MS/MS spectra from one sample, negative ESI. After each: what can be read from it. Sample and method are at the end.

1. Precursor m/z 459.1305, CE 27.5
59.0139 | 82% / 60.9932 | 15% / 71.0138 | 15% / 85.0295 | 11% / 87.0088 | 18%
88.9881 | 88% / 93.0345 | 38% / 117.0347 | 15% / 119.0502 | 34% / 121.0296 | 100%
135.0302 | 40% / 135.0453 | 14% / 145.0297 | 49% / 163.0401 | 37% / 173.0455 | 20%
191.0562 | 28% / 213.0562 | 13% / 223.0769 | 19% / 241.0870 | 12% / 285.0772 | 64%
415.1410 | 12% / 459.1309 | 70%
Ion C23H23O10-, likely [M-H]- of C23H24O10; structure open.
Fragment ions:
459.1309 C23H23O10- precursor
415.1410 C22H23O8- loss of CO2
285.0772 C16H13O5-
241.0870 C15H13O3-
223.0769 C15H11O2-
213.0562 C13H9O3-
191.0562 C7H11O6-
173.0455 C7H9O5-
163.0401 C9H7O3-
145.0297 C9H5O2-
135.0453 C8H7O2-
135.0302 C4H7O5-
121.0296 C7H5O2-
119.0502 C8H7O-
117.0347 C8H5O-
93.0345 C6H5O-
88.9881 C2HO4-
87.0088 C3H3O3-
85.0295 C4H5O2-
71.0138 C3H3O2-
60.9932 CHO3-
59.0139 C2H3O2-

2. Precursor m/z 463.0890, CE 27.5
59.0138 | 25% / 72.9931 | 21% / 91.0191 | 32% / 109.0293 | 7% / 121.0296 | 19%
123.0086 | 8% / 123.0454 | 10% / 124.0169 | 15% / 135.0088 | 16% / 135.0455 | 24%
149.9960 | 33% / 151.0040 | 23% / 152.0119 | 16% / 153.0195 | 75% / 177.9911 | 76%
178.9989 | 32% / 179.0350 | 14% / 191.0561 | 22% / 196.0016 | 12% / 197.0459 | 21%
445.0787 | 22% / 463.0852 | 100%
Mass differences fit H2O to 445.0787. Ranked ion formulas (unconfirmed): C21H19O12- 0.73; C22H15N4O8- 0.13. The first would be C21H20O12 as [M-H]-. Assuming C21H19O12-: fragments: 445.0787 C21H17O11-, 197.0459 C9H9O5-, 191.0561 C7H11O6-, 179.0350 C9H7O4-, 153.0195 C7H5O4-, 135.0455 C8H7O2-, 123.0454 C7H7O2-, 121.0296 C7H5O2-, 109.0293 C6H5O2-, 72.9931 C2HO3-, 59.0138 C2H3O2-. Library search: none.

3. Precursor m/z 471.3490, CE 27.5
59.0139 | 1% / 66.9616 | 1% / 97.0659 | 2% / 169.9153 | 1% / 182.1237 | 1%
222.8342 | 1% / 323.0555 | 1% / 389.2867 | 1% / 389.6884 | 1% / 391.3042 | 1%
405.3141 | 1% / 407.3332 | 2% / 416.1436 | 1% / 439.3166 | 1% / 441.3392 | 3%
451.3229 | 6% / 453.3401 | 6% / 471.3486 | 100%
The ion is C30H47O4-.

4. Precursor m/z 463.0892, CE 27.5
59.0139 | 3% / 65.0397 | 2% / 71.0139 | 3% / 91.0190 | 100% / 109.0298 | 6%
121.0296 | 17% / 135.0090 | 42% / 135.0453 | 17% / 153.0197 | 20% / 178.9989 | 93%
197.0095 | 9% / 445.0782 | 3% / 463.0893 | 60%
Ion formula probably C21H19O12-.
Fragment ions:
463.0893 C21H19O12- precursor
197.0095 C8H5O6-
153.0197 C7H5O4-
135.0453 C8H7O2-
121.0296 C7H5O2-
109.0298 C6H5O2-

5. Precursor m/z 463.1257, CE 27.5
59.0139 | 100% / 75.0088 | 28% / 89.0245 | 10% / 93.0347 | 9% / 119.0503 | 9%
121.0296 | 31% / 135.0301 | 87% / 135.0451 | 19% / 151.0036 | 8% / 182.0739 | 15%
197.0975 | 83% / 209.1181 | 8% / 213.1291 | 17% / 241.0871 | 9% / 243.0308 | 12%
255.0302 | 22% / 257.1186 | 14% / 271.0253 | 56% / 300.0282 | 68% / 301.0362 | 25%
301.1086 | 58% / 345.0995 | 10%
Ranked ion formulas (unconfirmed): C22H23O11- 0.58; C23H19N4O7- 0.38. The first would be C22H24O11 as [M-H]-. Assuming C22H23O11-: assigned ions: 345.0995 C18H17O7-, 301.1086 C17H17O5-, 301.0362 C15H9O7-, 257.1186 C16H17O3-, 243.0308 C13H7O5-, 241.0871 C15H13O3-, 213.1291 C15H17O-, 209.1181 C12H17O3-, 197.0975 C14H13O-, 135.0451 C8H7O2-, 135.0301 C4H7O5-, 121.0296 C7H5O2-, 119.0503 C8H7O-, 93.0347 C6H5O-, 89.0245 C3H5O3-, 75.0088 C2H3O3-, 59.0139 C2H3O2-. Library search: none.

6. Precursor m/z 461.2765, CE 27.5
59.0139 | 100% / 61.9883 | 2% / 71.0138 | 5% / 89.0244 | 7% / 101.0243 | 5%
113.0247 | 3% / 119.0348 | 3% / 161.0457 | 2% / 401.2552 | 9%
Ion formula probably C23H41O9-.
Fragment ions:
401.2552 C21H37O7- loss of C2H4O2
101.0243 C4H5O3-
89.0244 C3H5O3-
71.0138 C3H3O2-
59.0139 C2H3O2-

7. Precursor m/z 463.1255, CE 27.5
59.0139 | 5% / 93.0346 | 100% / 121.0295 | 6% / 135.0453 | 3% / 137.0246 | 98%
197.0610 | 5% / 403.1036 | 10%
Ion formula probably C22H23O11-.
Fragment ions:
403.1036 C20H19O9- loss of C2H4O2
197.0610 C13H9O2-
137.0246 C7H5O3-
121.0295 C7H5O2-
93.0346 C6H5O-
59.0139 C2H3O2-

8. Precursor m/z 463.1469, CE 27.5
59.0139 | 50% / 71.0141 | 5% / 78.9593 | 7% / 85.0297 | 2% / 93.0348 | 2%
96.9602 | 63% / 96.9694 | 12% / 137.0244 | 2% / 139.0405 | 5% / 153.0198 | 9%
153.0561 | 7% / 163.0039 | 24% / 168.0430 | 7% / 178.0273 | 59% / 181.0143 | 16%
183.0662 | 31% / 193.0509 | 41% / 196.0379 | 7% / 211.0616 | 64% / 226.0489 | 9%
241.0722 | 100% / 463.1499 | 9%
Ion formula probably C19H27O13-.
Fragment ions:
463.1499 C19H27O13- precursor
241.0722 C11H13O6-
211.0616 C10H11O5-
193.0509 C10H9O4-
183.0662 C9H11O4-
181.0143 C8H5O5-
178.0273 C9H6O4-•
153.0561 C8H9O3-
153.0198 C7H5O4-
139.0405 C7H7O3-
71.0141 C3H3O2-
59.0139 C2H3O2-

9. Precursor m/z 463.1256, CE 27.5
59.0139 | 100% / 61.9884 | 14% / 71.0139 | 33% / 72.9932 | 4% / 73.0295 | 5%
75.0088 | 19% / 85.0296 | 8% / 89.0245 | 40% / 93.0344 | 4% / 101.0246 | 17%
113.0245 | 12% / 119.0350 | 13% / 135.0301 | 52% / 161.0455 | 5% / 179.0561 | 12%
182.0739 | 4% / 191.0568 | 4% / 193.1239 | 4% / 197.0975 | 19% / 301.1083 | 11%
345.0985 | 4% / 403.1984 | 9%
Ranked ion formulas (unconfirmed): C22H23O11- 0.51; C23H19N4O7- 0.33. Assuming C22H23O11-: fragment formulas: 301.1083 C17H17O5-, 197.0975 C14H13O-, 179.0561 C6H11O6-, 161.0455 C6H9O5-, 135.0301 C4H7O5-, 119.0350 C4H7O4-, 113.0245 C5H5O3-, 101.0246 C4H5O3-, 93.0344 C6H5O-, 89.0245 C3H5O3-, 85.0296 C4H5O2-, 75.0088 C2H3O3-, 73.0295 C3H5O2-, 72.9932 C2HO3-, 71.0139 C3H3O2-, 59.0139 C2H3O2-. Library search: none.

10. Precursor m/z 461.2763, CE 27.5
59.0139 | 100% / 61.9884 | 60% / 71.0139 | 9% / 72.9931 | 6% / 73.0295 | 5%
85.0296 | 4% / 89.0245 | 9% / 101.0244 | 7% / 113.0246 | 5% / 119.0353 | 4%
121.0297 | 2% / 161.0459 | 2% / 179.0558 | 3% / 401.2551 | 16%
Ion formula probably C23H41O9-.
Fragment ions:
401.2551 C21H37O7- loss of C2H4O2
119.0353 C4H7O4-
113.0246 C5H5O3-
101.0244 C4H5O3-
89.0245 C3H5O3-
85.0296 C4H5O2-
73.0295 C3H5O2-
72.9931 C2HO3-
71.0139 C3H3O2-
59.0139 C2H3O2-

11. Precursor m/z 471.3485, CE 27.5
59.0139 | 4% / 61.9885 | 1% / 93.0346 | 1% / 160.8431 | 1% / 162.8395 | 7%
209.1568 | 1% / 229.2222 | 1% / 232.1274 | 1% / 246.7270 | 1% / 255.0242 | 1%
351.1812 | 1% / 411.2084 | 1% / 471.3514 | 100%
Small ions: 93.0346 C6H5O-, 59.0139 C2H3O2-. No confident formula. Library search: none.

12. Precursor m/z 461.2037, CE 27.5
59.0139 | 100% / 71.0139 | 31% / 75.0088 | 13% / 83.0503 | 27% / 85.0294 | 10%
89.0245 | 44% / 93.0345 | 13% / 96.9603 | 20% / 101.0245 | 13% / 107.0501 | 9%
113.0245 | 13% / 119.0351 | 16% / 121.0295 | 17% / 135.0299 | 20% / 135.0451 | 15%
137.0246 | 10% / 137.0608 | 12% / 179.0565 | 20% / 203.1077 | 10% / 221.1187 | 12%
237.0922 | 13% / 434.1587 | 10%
Ion formula probably C21H33O11-.
Fragment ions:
237.0922 C16H13O2-
221.1187 C13H17O3-
203.1077 C13H15O2-
179.0565 C6H11O6-
137.0608 C8H9O2-
137.0246 C7H5O3-
135.0451 C8H7O2-
135.0299 C4H7O5-
121.0295 C7H5O2-
119.0351 C4H7O4-
113.0245 C5H5O3-
107.0501 C7H7O-
101.0245 C4H5O3-
93.0345 C6H5O-
89.0245 C3H5O3-
85.0294 C4H5O2-
83.0503 C5H7O-
75.0088 C2H3O3-
71.0139 C3H3O2-
59.0139 C2H3O2-

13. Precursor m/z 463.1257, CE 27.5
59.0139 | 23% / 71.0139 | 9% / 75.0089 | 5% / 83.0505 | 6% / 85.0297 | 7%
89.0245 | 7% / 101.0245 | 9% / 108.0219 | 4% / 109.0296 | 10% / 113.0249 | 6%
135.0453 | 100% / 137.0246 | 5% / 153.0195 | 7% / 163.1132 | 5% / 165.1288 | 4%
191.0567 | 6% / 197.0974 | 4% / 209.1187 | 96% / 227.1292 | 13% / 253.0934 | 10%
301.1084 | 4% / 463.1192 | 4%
Small ions: 113.0249 C5H5O3-, 109.0296 C6H5O2-, 101.0245 C4H5O3-, 89.0245 C3H5O3-, 85.0297 C4H5O2-, 83.0505 C5H7O-, 75.0089 C2H3O3-, 71.0139 C3H3O2-, 59.0139 C2H3O2-. Ranked ion formulas (unconfirmed): C22H23O11- 0.48; C23H19N4O7- 0.40. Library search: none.

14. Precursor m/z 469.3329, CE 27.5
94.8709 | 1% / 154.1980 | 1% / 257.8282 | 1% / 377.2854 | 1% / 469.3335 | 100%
The ion is C30H45O4-.

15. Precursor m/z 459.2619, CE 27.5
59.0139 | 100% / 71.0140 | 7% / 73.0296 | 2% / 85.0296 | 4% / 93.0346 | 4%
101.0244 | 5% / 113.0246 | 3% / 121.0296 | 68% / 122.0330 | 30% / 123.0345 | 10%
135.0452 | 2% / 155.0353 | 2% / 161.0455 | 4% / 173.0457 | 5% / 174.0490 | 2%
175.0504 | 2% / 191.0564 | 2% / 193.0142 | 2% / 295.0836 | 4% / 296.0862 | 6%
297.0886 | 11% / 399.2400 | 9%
Small ions: 71.0140 C3H3O2-, 59.0139 C2H3O2-. No confident formula. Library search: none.

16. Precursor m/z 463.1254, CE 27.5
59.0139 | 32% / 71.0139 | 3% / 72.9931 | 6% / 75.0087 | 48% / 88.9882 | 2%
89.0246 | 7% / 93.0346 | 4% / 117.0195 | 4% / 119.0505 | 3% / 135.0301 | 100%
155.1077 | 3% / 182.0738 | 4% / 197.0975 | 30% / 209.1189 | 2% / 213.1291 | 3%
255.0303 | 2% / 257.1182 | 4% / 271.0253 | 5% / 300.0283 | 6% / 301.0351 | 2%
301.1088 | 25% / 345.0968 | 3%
Ranked ion formulas (unconfirmed): C22H23O11- 0.56; C23H19N4O7- 0.25; C23H27O6S2- 0.12. The first would be C22H24O11 as [M-H]-. Assuming C22H23O11-: main product ions: 301.1088 C17H17O5-, 197.0975 C14H13O-, 135.0301 C4H7O5-, 89.0246 C3H5O3-, 75.0087 C2H3O3-, 72.9931 C2HO3-, 59.0139 C2H3O2-. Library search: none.

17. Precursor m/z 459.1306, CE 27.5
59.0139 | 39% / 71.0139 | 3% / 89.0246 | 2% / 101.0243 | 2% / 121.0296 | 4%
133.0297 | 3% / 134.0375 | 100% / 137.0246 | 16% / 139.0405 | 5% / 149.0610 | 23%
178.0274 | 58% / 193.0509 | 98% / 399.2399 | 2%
Ranked ion formulas (unconfirmed): C23H23O10- 0.57; C24H19N4O6- 0.40. The first would be C23H24O10 as [M-H]-. Assuming C23H23O10-: fragment formulas: 193.0509 C10H9O4-, 149.0610 C9H9O2-, 139.0405 C7H7O3-, 137.0246 C7H5O3-, 121.0296 C7H5O2-, 59.0139 C2H3O2-. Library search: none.

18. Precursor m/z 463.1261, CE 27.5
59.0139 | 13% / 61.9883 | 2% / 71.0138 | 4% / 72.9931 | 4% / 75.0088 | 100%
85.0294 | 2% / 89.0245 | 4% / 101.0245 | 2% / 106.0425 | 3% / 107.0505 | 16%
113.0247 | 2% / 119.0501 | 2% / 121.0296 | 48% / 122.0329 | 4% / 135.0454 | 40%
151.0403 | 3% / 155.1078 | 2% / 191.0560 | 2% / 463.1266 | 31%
Small ions: 107.0505 C7H7O-, 75.0088 C2H3O3-, 59.0139 C2H3O2-. Ranked ion formulas (unconfirmed): C22H23O11- 0.48; C23H19N4O7- 0.35. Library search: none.

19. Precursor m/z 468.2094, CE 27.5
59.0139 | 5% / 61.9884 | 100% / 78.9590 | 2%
Ranked ion formulas (unconfirmed): C23H35ClN3O3S- 0.08. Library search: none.

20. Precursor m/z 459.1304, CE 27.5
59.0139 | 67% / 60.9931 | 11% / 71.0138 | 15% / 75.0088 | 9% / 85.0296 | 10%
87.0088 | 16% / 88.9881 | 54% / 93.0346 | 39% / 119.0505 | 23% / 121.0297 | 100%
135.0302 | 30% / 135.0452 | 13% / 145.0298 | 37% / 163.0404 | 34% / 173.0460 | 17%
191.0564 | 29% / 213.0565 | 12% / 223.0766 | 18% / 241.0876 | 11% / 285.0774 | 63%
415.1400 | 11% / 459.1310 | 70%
Ion C23H23O10-, likely [M-H]- of C23H24O10; structure open.
Fragment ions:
459.1310 C23H23O10- precursor
415.1400 C22H23O8- loss of CO2
285.0774 C16H13O5-
241.0876 C15H13O3-
223.0766 C15H11O2-
213.0565 C13H9O3-
191.0564 C7H11O6-
173.0460 C7H9O5-
163.0404 C9H7O3-
145.0298 C9H5O2-
135.0452 C8H7O2-
135.0302 C4H7O5-
121.0297 C7H5O2-
119.0505 C8H7O-
93.0346 C6H5O-
88.9881 C2HO4-
87.0088 C3H3O3-
85.0296 C4H5O2-
75.0088 C2H3O3-
71.0138 C3H3O2-
60.9931 CHO3-
59.0139 C2H3O2-

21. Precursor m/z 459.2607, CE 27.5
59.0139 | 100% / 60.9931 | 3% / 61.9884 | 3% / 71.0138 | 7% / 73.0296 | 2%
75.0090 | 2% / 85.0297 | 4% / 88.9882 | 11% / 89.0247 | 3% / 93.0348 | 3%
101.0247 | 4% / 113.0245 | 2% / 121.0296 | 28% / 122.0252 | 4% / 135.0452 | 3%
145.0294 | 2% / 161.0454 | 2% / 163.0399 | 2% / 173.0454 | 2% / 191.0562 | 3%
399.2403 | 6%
Ion C23H39O9-, likely [M-H]- of C23H40O9; structure open.
Fragment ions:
399.2403 C21H35O7- loss of C2H4O2
121.0296 C7H5O2-
101.0247 C4H5O3-
88.9882 C2HO4-
85.0297 C4H5O2-
71.0138 C3H3O2-
59.0139 C2H3O2-

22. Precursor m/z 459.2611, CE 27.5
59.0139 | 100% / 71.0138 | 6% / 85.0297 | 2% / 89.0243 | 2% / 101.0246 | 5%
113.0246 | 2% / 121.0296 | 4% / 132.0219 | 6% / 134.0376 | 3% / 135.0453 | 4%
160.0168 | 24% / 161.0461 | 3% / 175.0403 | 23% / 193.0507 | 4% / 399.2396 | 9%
Small ions: 71.0138 C3H3O2-, 59.0139 C2H3O2-. Ranked ion formulas (unconfirmed): C23H39O9- 0.38; C24H35N4O5- 0.24. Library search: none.

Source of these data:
Study organism: Prunus persica
MS platform: Q Exactive
Data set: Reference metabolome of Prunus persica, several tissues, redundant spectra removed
